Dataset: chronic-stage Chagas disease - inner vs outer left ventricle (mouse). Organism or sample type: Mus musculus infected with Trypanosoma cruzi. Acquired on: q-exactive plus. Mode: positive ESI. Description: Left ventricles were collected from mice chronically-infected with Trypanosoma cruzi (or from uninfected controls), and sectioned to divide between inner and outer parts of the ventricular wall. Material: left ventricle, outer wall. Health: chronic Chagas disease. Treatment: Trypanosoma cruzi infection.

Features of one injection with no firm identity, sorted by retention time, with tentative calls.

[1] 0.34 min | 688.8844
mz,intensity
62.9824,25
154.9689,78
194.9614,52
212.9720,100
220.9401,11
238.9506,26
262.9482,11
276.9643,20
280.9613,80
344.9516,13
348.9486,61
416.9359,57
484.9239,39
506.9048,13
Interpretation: Likely inorganic or metal-containing ion. (p = 0.80)

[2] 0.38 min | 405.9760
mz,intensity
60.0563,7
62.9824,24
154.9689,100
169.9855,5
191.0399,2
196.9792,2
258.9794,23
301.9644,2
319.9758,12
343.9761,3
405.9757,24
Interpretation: Likely inorganic or metal-containing ion. (p = 0.80)

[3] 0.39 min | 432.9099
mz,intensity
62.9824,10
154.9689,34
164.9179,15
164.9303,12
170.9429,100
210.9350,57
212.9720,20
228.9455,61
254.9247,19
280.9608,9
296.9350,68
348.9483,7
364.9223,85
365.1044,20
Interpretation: Likely inorganic or metal-containing ion. (p = 0.65)

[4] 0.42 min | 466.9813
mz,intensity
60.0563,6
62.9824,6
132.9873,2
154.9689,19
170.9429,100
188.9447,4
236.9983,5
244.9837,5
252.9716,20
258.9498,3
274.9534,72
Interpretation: Likely inorganic or metal-containing ion. (p = 0.80)

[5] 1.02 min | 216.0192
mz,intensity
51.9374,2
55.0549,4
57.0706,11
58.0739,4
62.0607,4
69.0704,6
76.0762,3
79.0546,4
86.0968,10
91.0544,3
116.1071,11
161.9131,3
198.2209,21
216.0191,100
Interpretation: Fragments with one fitting formula: 76.0762 C3H10NO+, 62.0607 C2H8NO+, 55.0549 C4H7+. Formula: undetermined. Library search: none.

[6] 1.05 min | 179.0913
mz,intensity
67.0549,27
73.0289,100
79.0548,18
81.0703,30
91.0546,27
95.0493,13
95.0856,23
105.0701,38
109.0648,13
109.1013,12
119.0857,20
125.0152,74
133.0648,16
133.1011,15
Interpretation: Best ion formula, uncertain: C7H15O5+.

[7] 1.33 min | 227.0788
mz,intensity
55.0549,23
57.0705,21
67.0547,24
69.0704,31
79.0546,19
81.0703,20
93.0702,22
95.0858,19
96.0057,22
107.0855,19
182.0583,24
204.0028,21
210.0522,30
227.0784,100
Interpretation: [M+Na]+ of C11H12N2O2, probably Tryptophan, NC(Cc1c[nH]c2ccccc12)C(=O)O. (p = 0.72).
Structure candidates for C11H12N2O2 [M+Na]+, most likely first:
  Tryptophan, NC(Cc1c[nH]c2ccccc12)C(=O)O: 72%
  not listed: 28%
Annotated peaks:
  m/z 227.0784 C11H12N2NaO2+ (precursor)
  m/z 210.0522 C11H9NNaO2+ (loss of NH3)
  m/z 182.0583 C10H9NNaO+ (loss of CH3NO)
  m/z 107.0855 C8H11+
  m/z 96.0057 C2H3NNaO2+
  m/z 95.0858 C7H11+
  m/z 93.0702 C7H9+
  m/z 81.0703 C6H9+
  m/z 79.0546 C6H7+
  m/z 69.0704 C5H9+
  m/z 67.0547 C5H7+
  m/z 57.0705 C4H9+
  m/z 55.0549 C4H7+

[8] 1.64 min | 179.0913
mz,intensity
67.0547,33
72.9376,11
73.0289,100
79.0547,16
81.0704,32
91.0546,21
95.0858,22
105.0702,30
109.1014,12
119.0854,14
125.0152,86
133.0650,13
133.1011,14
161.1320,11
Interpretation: Best ion formula, uncertain: C7H15O5+.

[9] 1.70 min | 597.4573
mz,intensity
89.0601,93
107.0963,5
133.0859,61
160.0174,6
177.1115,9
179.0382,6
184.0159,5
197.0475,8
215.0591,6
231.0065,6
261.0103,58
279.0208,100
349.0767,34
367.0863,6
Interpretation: Best ion formula, uncertain: C31H65O10+. A better scan would help confirm this. Much of the strong signal is not assigned to this ion.

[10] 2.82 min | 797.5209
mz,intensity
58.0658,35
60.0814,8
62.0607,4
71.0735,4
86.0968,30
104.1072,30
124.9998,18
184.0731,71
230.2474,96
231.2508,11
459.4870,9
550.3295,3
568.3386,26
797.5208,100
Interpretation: Fragments with one fitting formula: 104.1072 C5H14NO+, 86.0968 C5H12N+, 60.0814 C3H10N+, 58.0658 C3H8N+. Possible markers: 104.1072 (choline). Formula: undetermined. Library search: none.

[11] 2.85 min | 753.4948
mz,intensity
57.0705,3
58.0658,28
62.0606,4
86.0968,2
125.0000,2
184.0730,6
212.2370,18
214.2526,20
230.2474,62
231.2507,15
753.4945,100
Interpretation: Composition C36H74NaO14+; not identified further. This ion alone may not settle the call. Much of the strong signal is not assigned to this ion.

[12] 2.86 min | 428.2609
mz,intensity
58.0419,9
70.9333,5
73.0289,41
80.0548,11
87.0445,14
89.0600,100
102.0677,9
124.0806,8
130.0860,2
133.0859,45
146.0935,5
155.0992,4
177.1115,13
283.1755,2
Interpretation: Fragments with one fitting formula: 89.0600 C4H9O2+, 87.0445 C4H7O2+, 73.0289 C3H5O2+. Possible markers: 89.0600 (polyethylene glycol unit). Formula: undetermined. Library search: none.

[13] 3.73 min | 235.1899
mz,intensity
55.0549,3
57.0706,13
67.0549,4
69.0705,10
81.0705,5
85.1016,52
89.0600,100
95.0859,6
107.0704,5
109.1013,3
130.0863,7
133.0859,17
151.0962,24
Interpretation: [M+H]+ of C12H26O4; best candidate, uncertain: 2-[2-(2-hexoxyethoxy)ethoxy]ethanol, CCCCCCOCCOCCOCCO. Likely class: Organooxygen compounds. (p = 0.55).
Structure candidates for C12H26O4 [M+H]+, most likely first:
  2-[2-(2-hexoxyethoxy)ethoxy]ethanol, CCCCCCOCCOCCOCCO: 55%
  2-[2-[2-(4-methylpentoxy)ethoxy]ethoxy]ethanol, CC(C)CCCOCCOCCOCCO: 11%
  CCC(C)CCOCCOCCOCCO (in silico): 3%
  not listed: 31%
Annotated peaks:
  m/z 151.0962 C6H15O4+ (loss of C6H12)
  m/z 107.0704 C4H11O3+
  m/z 95.0859 C7H11+
  m/z 89.0600 C4H9O2+
  m/z 85.1016 C6H13+
  m/z 81.0705 C6H9+
  m/z 69.0705 C5H9+
  m/z 57.0706 C4H9+

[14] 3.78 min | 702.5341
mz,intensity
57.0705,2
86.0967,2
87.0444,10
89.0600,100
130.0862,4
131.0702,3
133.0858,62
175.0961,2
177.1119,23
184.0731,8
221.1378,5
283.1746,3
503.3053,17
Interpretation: Likely formula C35H72O12 ([M+NH4]+, ion C35H76NO12+). Likely class: Organooxygen compounds. (p = 0.85).
Structure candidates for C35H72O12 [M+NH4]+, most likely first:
  CCCCCCCCCCCCCOCCOCCOCCOCCOCCOCCOCCOCCOCCOCCOCCO: 46%
  CC(C)CCCCCCCCCCOCCOCCOCCOCCOCCOCCOCCOCCOCCOCCOCCO: 4%
  not listed: 50%
Annotated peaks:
  m/z 503.3053 C22H47O12+
  m/z 221.1378 C10H21O5+
  m/z 89.0600 C4H9O2+
  m/z 87.0444 C4H7O2+

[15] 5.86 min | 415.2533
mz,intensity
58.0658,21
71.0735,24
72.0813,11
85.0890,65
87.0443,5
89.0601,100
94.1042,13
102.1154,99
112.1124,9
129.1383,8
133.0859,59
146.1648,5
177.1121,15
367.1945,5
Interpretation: Composition C18H39O10+; not identified further. A better scan would help confirm this. Much of the strong signal is not assigned to this ion.

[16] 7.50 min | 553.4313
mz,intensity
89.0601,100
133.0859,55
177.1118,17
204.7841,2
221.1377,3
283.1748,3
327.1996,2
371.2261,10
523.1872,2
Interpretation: Likely formula C29H60O9 ([M+H]+, ion C29H61O9+). (p = 0.82).
Structure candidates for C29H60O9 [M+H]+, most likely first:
  CCCCCCCCCCCC(C)OCCOCCOCCOCCOCCOCCOCCOCCO: 14%
  CCCCCCCCCCCCCOCCOCCOCCOCCOCCOCCOCCOCCO: 11%
  not listed: 75%
Annotated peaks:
  m/z 89.0601 C4H9O2+
